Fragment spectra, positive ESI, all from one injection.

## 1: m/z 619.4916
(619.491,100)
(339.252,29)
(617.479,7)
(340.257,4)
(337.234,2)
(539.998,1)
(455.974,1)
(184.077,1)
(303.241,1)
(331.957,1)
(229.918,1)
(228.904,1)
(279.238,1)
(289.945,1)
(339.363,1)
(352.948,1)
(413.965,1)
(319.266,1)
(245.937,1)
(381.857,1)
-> Tentative composition C36H68NaO6+. This scan alone may not settle the call. Eluted at 11.7 min.

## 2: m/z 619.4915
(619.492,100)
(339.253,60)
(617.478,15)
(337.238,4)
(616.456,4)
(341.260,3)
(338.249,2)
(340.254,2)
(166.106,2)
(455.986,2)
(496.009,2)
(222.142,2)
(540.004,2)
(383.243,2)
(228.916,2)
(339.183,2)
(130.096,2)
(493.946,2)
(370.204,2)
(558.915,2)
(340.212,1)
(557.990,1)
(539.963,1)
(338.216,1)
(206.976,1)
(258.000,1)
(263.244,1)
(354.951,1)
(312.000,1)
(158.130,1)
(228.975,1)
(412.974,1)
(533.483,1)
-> Tentative composition C36H68NaO6+. This scan alone may not settle the call. Eluted at 11.7 min.

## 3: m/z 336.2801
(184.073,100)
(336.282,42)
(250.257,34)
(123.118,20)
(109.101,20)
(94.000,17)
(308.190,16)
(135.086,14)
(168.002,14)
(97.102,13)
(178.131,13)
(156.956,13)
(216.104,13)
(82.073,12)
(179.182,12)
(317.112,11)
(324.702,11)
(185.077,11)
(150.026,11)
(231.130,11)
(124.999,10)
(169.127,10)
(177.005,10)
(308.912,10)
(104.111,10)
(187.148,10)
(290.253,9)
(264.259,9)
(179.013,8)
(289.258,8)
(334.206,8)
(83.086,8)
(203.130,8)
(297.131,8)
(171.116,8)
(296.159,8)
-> By mass alone: 123.118 C9H15+, 97.102 C7H13+, 83.086 C6H11+. No confident formula. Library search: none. Eluted at 11.7 min.

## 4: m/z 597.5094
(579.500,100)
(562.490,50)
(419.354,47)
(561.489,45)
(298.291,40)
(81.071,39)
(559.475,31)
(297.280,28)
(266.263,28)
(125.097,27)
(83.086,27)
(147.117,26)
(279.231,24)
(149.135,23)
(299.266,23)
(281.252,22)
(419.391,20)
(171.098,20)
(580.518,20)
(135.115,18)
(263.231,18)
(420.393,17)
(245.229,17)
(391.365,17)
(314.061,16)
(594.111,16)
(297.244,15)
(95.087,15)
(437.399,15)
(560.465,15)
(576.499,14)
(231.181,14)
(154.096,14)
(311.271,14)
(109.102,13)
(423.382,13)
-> Precursor loses H2O to 579.500, 2 H2O to 561.489. By mass alone: 109.102 C8H13+, 95.087 C7H11+, 83.086 C6H11+, 81.071 C6H9+. No confident formula. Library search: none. Eluted at 11.7 min.

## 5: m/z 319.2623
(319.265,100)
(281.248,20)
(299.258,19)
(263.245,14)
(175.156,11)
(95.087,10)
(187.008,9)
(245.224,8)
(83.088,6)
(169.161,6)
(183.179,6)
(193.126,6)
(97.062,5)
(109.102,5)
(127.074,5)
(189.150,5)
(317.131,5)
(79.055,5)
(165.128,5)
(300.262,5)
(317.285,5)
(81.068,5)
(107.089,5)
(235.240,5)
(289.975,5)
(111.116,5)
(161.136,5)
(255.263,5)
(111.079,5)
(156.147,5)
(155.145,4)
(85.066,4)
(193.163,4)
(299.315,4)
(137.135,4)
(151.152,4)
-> The ion is C19H36NaO2+. This ion alone may not settle the call. Eluted at 11.8 min.

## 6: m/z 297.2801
(265.255,100) [C18H33O+ (loss of CH4O)]
(247.244,86) [C18H31+ (loss of CH6O2)]
(297.281,77) [C19H37O2+ (precursor)]
(135.117,29) [C10H15+]
(97.102,21) [C7H13+]
(149.134,19) [C11H17+]
(121.103,19) [C9H13+]
(266.258,19)
(83.086,18) [C6H11+]
(95.086,18) [C7H11+]
(97.066,14) [C6H9O+]
(81.070,13) [C6H9+]
(248.246,13)
(111.117,13) [C8H15+]
(191.179,11)
(125.098,10)
(177.168,10)
(107.087,10) [C8H11+]
(109.101,10) [C8H13+]
(111.080,10) [C7H11O+]
(163.148,9) [C12H19+]
(139.113,9) [C9H15O+]
(123.118,9) [C9H15+]
(125.134,8) [C9H17+]
(93.070,8) [C7H9+]
(151.150,8) [C11H19+]
(167.145,7) [C11H19O+]
(195.174,7) [C13H23O+]
(129.092,6) [C7H13O2+]
(137.135,6)
(171.140,6) [C10H19O2+]
(85.102,6) [C6H13+]
(181.158,5)
(199.172,5) [C12H23O2+ (loss of C7H14)]
(153.130,5) [C10H17O+]
(213.187,5) [C13H25O2+ (loss of C6H12)]
-> Ion C19H37O2+, likely [M+H]+ of C19H36O2; structure open. Class: Fatty Acyls. Eluted at 11.8 min.

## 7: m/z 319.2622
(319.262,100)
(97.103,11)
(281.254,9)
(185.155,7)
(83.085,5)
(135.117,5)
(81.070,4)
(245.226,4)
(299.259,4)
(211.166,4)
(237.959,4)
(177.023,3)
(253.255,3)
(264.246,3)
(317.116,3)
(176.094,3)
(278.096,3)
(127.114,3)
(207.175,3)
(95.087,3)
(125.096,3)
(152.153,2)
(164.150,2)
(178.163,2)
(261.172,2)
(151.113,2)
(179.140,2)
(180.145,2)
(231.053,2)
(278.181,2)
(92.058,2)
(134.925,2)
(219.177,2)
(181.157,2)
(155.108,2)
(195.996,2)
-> The ion is C19H36NaO2+. This ion alone may not settle the call. Eluted at 11.8 min.

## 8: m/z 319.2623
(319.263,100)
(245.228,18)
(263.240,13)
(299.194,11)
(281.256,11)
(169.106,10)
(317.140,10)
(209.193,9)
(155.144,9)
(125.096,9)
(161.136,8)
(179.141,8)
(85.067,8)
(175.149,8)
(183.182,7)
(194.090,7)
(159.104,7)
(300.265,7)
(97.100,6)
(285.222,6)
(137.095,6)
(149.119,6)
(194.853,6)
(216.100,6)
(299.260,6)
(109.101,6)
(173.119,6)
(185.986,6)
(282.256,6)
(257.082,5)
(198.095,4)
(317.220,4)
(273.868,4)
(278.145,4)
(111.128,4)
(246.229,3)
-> Tentative composition C19H36NaO2+. This ion alone may not settle the call. Eluted at 11.8 min.

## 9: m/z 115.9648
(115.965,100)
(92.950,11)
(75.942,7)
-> Reads as inorganic or metal-containing ion. This scan alone may not settle the call. Eluted at 11.9 min.

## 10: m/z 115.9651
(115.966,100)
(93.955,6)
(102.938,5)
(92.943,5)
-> Reads as inorganic or metal-containing ion. Eluted at 11.9 min.

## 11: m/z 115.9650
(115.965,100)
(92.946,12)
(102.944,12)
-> Reads as inorganic or metal-containing ion. This scan alone may not settle the call. Eluted at 12.0 min.

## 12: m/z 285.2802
(257.250,100) [C16H33O2+ (loss of C2H4)]
(285.281,71) [C18H37O2+ (precursor)]
(275.260,42)
(85.102,19) [C6H13+]
(258.253,17)
(89.061,16)
(103.075,15) [C5H11O2+]
(97.066,7) [C6H9O+]
(215.892,6)
(276.267,5)
(215.201,4) [C13H27O2+ (loss of C5H10)]
(97.103,4) [C7H13+]
(201.190,4)
(143.106,4)
(117.091,4)
(213.227,4)
(95.087,3)
(83.084,3)
(233.895,3)
(153.132,3)
(243.889,3)
(132.994,3)
(139.108,3)
(93.074,3)
(107.085,3)
(110.102,2)
(196.179,2)
(262.092,2)
(85.065,2)
(81.072,2)
(181.158,2)
(219.213,2)
(276.238,2)
(149.137,2)
(99.118,2)
(101.060,2)
-> Tentatively ethyl hexadecanoate, CCCCCCCCCCCCCCCC(=O)OCC or a related isomer (C18H36O2, [M+H]+). Eluted at 12.0 min.
Candidates for C18H36O2 [M+H]+, with the chance of each: ethyl hexadecanoate, CCCCCCCCCCCCCCCC(=O)OCC (69%); not listed (31%)

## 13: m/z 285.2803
(285.280,100) [C18H37O2+ (precursor)]
(257.249,95) [C16H33O2+ (loss of C2H4)]
(275.263,20)
(258.253,17)
(261.899,9)
(276.265,8)
(279.909,7)
(85.101,7) [C6H13+]
(89.060,5)
(117.091,5) [C6H13O2+]
(219.202,5)
(83.086,5) [C6H11+]
(243.891,4)
(97.104,4)
(129.086,4)
(245.883,3)
(263.899,3)
(243.142,3)
(131.109,3)
(240.864,3)
(101.061,3)
(103.074,2)
(125.089,2)
(232.889,2)
(176.869,2)
-> Tentatively ethyl hexadecanoate, CCCCCCCCCCCCCCCC(=O)OCC or a related isomer (C18H36O2, [M+H]+). Eluted at 12.1 min.
Candidates for C18H36O2 [M+H]+, with the chance of each: ethyl hexadecanoate, CCCCCCCCCCCCCCCC(=O)OCC (69%); not listed (31%)

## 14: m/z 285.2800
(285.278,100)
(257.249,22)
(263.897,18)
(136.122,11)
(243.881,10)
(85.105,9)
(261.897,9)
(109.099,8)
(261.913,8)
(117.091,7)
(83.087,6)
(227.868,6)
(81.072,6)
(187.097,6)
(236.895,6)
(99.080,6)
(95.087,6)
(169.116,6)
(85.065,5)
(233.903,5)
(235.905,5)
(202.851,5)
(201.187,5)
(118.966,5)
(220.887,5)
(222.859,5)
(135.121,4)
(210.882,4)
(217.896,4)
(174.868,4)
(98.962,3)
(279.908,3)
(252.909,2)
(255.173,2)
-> Tentative composition C18H37O2+. Eluted at 12.1 min.

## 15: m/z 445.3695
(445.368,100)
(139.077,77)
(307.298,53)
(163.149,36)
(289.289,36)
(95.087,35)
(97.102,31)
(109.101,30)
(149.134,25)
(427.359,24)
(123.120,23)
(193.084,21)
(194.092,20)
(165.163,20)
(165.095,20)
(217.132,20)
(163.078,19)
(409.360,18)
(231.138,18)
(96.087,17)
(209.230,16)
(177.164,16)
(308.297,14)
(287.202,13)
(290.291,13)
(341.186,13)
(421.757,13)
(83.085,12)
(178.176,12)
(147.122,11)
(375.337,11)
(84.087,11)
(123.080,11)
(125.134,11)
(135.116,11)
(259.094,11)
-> Tentative composition C29H49O3+. Eluted at 12.1 min.

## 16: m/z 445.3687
(139.075,100) [C8H11O2+]
(445.373,80) [C29H49O3+ (precursor)]
(307.304,32) [C21H39O+]
(163.149,31) [C12H19+]
(289.287,28)
(165.090,24)
(81.070,23) [C6H9+]
(97.103,22) [C7H13+]
(193.088,20) [C11H13O3+]
(97.066,19) [C6H9O+]
(149.135,18)
(151.076,18) [C9H11O2+]
(135.117,17) [C10H15+]
(121.101,15) [C9H13+]
(95.087,15) [C7H11+]
(109.102,14) [C8H13+]
(107.087,14) [C8H11+]
(418.381,14)
(137.062,13)
(99.116,12)
(121.068,12)
(184.071,12)
(111.118,12) [C8H15+]
(140.079,11)
(290.295,11)
(165.054,11)
(93.070,10) [C7H9+]
(137.131,10)
(305.205,10)
(173.096,10) [C12H13O+]
(417.373,10) [C28H49O2+ (loss of CO)]
(83.085,10) [C6H11+]
(145.102,9) [C11H13+]
(427.360,9) [C29H47O2+ (loss of H2O)]
(219.143,8)
(361.285,8)
-> Tentative composition C29H49O3+. Eluted at 12.1 min.

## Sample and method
Source: Homo sapiens
MS platform: maXis 4G
Preparation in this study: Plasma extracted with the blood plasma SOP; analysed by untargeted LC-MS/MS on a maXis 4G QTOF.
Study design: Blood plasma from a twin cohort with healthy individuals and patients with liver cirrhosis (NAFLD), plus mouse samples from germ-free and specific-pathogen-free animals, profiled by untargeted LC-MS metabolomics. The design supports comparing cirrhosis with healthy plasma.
Clinical group: healthy
Material: blood plasma
Dataset: Nobel twin study blood plasma
